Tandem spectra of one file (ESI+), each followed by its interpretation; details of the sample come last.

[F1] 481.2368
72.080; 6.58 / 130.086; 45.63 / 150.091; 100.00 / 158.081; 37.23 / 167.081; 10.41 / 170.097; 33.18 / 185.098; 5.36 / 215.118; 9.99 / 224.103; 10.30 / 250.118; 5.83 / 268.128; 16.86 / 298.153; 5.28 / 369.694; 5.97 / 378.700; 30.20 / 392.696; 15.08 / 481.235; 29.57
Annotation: Small ions: 170.097 C12H12N+, 167.081 C8H11N2O2+, 158.081 C7H12NO3+, 150.091 C9H12NO+, 130.086 C6H12NO2+, 72.080 C4H10N+. No formula scored well. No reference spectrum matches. Eluted at 7.9 min.

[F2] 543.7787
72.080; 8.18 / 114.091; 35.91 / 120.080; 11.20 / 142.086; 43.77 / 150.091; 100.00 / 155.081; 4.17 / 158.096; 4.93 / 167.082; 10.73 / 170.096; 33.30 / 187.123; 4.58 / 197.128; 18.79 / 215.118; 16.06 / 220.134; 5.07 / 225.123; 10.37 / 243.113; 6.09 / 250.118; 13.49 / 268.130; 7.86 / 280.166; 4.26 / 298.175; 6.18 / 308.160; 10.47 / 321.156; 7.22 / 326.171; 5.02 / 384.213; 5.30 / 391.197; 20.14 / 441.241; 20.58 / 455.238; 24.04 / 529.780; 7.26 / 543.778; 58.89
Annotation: Small ions: 170.096 C12H12N+, 150.091 C9H12NO+, 142.086 C7H12NO2+, 120.080 C8H10N+, 114.091 C6H12NO+, 72.080 C4H10N+. No formula scored well. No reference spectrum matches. Eluted at 9.5 min.

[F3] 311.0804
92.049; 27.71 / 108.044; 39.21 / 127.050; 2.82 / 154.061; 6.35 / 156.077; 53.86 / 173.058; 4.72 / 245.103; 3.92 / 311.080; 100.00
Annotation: Best ion formula, uncertain: C12H15N4O4S+. The call may need more than this one scan. Estimated probability 0.72. Eluted at 7.0 min.
Candidates for C12H14N4O4S [M+H]+, with the chance of each: Sulfadimethoxine, COc1cc(NS(=O)(=O)c2ccc(N)cc2)nc(OC)n1, p=0.51; Sulfadoxine, COc1ncnc(NS(=O)(=O)c2ccc(N)cc2)c1OC, p=0.06; sulphamoprine, COc1cc(OC)nc(NS(=O)(=O)c2ccc(N)cc2)n1, p=0.04; something else, p=0.39
Peak formulas, by exact mass: 92.049 C6H6N+; 108.044 C6H6NO+; 127.050 C5H7N2O2+ loss of C7H8N2O2S; 154.061 C6H8N3O2+ loss of C6H7NO2S; 156.077 C6H10N3O2+ loss of C6H5NO2S; 245.103 C12H13N4O2+ loss of H2O2S; 311.080 precursor

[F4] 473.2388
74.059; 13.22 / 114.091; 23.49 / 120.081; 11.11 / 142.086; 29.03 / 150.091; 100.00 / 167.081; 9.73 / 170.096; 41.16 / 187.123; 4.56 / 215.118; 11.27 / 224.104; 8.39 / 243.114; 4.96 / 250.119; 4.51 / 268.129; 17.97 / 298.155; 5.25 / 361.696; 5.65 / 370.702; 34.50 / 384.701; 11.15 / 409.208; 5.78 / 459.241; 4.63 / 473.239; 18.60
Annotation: Small ions: 170.096 C12H12N+, 167.081 C8H11N2O2+, 150.091 C9H12NO+, 142.086 C7H12NO2+, 120.081 C8H10N+, 114.091 C6H12NO+, 74.059 C3H8NO+. No formula scored well. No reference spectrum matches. Eluted at 8.6 min.

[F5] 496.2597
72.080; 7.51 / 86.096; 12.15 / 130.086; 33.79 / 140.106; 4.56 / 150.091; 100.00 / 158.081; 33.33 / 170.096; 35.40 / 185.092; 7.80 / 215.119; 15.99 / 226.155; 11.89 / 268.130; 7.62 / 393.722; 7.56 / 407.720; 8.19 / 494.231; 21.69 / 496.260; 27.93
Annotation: Small ions: 170.096 C12H12N+, 158.081 C7H12NO3+, 150.091 C9H12NO+, 130.086 C6H12NO2+, 86.096 C5H12N+. No formula scored well. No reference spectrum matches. Eluted at 8.6 min.

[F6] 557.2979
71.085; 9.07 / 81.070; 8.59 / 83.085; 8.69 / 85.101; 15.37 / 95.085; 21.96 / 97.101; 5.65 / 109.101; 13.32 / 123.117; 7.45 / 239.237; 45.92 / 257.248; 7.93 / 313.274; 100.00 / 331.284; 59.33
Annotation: The ion is C25H49O11S+. Likely class: Glycerolipids. Estimated probability 0.99. Eluted at 11.3 min.
Peak formulas, by exact mass: 71.085 C5H11+; 81.070 C6H9+; 83.085 C6H11+; 85.101 C6H13+; 95.085 C7H11+; 97.101 C7H13+; 109.101 C8H13+; 123.117 C9H15+; 239.237 C16H31O+; 331.284 C19H39O4+

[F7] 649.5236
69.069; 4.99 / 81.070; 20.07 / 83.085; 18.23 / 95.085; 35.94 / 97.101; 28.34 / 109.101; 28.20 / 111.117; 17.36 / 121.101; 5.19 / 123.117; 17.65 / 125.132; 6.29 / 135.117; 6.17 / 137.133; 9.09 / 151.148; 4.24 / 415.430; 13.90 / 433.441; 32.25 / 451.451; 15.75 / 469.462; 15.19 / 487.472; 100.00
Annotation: [M+H]+ of C36H72O9; a weak lead is 1-(O-glucopyranosyl)-(1,3R,27S,29R)-triacontanetetrol, CC(O)CC(O)CCCCCCCCCCCCCCCCCCCCCCCC(O)CCOC1OC(CO)C(O)C(O)C1O or something close to it. Likely class: Fatty Acyls. Estimated probability 0.52. Eluted at 15.8 min.
Candidates for C36H72O9 [M+H]+, with the chance of each: 1-(O-glucopyranosyl)-(1,3R,27S,29R)-triacontanetetrol, CC(O)CC(O)CCCCCCCCCCCCCCCCCCCCCCCC(O)CCOC1OC(CO)C(O)C(O)C1O, p=0.49; something else, p=0.51
Peak formulas, by exact mass: 69.069 C5H9+; 81.070 C6H9+; 83.085 C6H11+; 95.085 C7H11+; 97.101 C7H13+; 109.101 C8H13+; 111.117 C8H15+; 121.101 C9H13+; 123.117 C9H15+; 125.132 C9H17+; 135.117 C10H15+; 137.133 C10H17+; 151.148 C11H19+; 451.451 C30H59O2+ loss of C6H14O7; 469.462 C30H61O3+ loss of C6H12O6; 487.472 C30H63O4+ loss of C6H10O5

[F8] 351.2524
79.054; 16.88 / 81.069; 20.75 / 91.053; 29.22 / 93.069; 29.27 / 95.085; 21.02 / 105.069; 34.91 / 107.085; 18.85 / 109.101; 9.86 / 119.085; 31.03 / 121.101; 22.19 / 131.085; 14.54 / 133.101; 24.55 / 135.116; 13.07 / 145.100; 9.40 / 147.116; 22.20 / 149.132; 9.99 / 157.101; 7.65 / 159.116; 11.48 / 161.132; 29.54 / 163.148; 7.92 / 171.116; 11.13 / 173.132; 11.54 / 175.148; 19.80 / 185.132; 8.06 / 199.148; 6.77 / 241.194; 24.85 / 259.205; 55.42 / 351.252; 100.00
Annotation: Probably MG 18:4, C21H34O4, as [M+H]+. Estimated probability 0.71. Eluted at 11.8 min.
Peak formulas, by exact mass: 79.054 C6H7+; 81.069 C6H9+; 91.053 C7H7+; 93.069 C7H9+; 95.085 C7H11+; 105.069 C8H9+; 107.085 C8H11+; 109.101 C8H13+; 119.085 C9H11+; 121.101 C9H13+; 131.085 C10H11+; 133.101 C10H13+; 135.116 C10H15+; 145.100 C11H13+; 147.116 C11H15+; 149.132 C11H17+; 157.101 C12H13+ loss of C9H22O4; 159.116 C12H15+ loss of C9H20O4; 161.132 C12H17+ loss of C9H18O4; 163.148 C12H19+ loss of C9H16O4; 171.116 C13H15+ loss of C8H20O4; 173.132 C13H17+ loss of C8H18O4; 175.148 C13H19+ loss of C8H16O4; 185.132 C14H17+ loss of C7H18O4; 241.194 C18H25+ loss of C3H10O4; 259.205 C18H27O+ loss of C3H8O3; 351.252 precursor

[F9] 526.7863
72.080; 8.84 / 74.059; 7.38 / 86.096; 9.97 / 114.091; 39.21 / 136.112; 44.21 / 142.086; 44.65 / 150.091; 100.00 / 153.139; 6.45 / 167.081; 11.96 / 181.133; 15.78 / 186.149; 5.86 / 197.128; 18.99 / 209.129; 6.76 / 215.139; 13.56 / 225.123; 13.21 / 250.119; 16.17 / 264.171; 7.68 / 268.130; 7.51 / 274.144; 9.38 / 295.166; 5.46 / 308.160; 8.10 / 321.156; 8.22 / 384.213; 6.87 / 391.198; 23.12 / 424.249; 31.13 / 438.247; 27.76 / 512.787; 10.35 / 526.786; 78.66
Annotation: Small ions: 167.081 C8H11N2O2+, 153.139 C9H17N2+, 150.091 C9H12NO+, 142.086 C7H12NO2+, 136.112 C9H14N+, 114.091 C6H12NO+, 86.096 C5H12N+, 74.059 C3H8NO+, 72.080 C4H10N+. No formula scored well. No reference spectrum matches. Eluted at 9.4 min.

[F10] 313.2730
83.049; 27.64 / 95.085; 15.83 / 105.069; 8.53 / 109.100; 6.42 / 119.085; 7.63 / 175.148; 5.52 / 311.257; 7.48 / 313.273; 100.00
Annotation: Best ion formula, uncertain: C19H37O3+. Estimated probability 0.74. Eluted at 13.8 min.
Candidates for C19H36O3 [M+H]+, with the chance of each: Methyl 12-oxooctadecanoate, CCCCCCC(=O)CCCCCCCCCCC(=O)OC, p=0.08; 5-[(1S)-1-hydroxyhexyl]-2-non-8-enyloxolan-3-ol, C=CCCCCCCCC1OC(C(O)CCCCC)CC1O, p=0.07; something else, p=0.85
Peak formulas, by exact mass: 83.049 C5H7O+; 95.085 C7H11+; 105.069 C8H9+; 109.100 C8H13+; 119.085 C9H11+ loss of C10H26O3; 313.273 precursor

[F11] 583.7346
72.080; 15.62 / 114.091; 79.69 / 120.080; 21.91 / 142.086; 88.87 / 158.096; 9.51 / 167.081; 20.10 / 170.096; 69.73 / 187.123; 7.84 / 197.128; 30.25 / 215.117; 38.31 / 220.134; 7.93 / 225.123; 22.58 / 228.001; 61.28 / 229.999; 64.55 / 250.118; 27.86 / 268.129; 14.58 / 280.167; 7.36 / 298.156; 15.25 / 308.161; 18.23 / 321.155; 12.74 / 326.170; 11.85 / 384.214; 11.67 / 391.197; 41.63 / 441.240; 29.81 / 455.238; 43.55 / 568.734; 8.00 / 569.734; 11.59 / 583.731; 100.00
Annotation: Small ions: 170.096 C12H12N+, 167.081 C8H11N2O2+, 158.096 C11H12N+, 142.086 C7H12NO2+, 120.080 C8H10N+, 114.091 C6H12NO+, 72.080 C4H10N+. No formula scored well. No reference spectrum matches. Eluted at 10.1 min.

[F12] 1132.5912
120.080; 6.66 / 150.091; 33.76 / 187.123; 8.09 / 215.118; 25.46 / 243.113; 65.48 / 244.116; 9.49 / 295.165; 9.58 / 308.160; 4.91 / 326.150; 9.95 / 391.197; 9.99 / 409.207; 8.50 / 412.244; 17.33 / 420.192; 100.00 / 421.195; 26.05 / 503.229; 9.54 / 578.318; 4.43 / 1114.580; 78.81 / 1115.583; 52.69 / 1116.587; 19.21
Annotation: Neutral losses: H2O to 1114.580. Small ions: 150.091 C9H12NO+, 120.080 C8H10N+. No formula scored well. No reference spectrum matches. Eluted at 10.6 min.

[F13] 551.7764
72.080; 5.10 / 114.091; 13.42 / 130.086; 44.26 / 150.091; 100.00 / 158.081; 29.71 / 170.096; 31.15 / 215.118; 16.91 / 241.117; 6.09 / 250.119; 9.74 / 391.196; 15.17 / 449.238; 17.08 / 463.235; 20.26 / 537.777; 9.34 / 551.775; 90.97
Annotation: Small ions: 170.096 C12H12N+, 158.081 C7H12NO3+, 150.091 C9H12NO+, 130.086 C6H12NO2+, 114.091 C6H12NO+, 72.080 C4H10N+. No formula scored well. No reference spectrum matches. Eluted at 8.7 min.

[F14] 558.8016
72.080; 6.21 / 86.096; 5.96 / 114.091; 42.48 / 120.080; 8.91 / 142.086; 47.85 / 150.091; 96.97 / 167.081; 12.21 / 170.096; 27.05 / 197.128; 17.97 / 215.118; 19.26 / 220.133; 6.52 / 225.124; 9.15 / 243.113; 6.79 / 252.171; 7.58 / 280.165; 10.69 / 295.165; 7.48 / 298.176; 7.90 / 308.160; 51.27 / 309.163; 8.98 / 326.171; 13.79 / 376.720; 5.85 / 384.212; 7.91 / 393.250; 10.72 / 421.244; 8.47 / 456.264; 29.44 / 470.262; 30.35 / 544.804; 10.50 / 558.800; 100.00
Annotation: Small ions: 170.096 C12H12N+, 167.081 C8H11N2O2+, 150.091 C9H12NO+, 142.086 C7H12NO2+, 120.080 C8H10N+, 114.091 C6H12NO+, 86.096 C5H12N+, 72.080 C4H10N+. No formula scored well. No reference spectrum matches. Eluted at 10.3 min.

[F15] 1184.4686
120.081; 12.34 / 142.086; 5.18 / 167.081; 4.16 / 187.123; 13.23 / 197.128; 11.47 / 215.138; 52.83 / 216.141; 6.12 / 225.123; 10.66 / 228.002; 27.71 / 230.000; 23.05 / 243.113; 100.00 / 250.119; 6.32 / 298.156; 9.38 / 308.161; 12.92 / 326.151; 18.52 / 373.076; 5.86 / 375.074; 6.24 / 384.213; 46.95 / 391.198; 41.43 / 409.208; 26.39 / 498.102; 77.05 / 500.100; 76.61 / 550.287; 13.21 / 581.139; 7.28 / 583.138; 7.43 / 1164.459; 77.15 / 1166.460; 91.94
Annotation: Neutral losses: H2O to 1166.460, HF to 1164.459. Small ions: 142.086 C7H12NO2+, 120.081 C8H10N+. No formula scored well. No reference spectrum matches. Eluted at 10.1 min.

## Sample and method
Organism or sample type: Dichothrix
Mass spectrometer: impact II
Preparation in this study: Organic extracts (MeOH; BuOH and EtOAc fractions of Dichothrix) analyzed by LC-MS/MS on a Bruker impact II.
Extract: ethyl acetate
Title: Sea Urchin Feeding studies
Keywords: cyanobacteria, algae, sea urchin, molassamide, dictyol B
